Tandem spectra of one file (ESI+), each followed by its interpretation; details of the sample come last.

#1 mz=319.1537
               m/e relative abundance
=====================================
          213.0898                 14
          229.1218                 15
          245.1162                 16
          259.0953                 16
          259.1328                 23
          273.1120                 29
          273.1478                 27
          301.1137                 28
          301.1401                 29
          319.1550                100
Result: Precursor loses CH2O2 to 273.1478, C2H6O to 273.1120, C2H4O2 to 259.1328. RT = 15.8 min

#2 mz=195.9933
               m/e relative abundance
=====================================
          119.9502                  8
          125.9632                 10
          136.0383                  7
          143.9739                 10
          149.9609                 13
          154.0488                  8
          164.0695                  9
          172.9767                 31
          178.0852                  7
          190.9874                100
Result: No confident match or formula. RT = 14.1 min

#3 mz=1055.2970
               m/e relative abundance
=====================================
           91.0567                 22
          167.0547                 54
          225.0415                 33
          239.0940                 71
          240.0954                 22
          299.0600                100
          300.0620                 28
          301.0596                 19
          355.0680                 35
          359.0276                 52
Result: Likely siloxane background ion. Estimated probability 0.95. RT = 11.9 min

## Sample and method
Source given for the study: environmental samples
Mass spectrometer: LTQ Orbitrap Elite
Study design: Marine dissolved organic matter was collected from a pier over a diel cycle in 2022 and profiled by non-targeted LC-MS/MS in positive mode.
Method: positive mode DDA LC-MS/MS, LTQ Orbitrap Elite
Material: seawater dissolved organic matter
Setting: coastal pier, diel sampling
Extract: PPL solid-phase extraction
Project: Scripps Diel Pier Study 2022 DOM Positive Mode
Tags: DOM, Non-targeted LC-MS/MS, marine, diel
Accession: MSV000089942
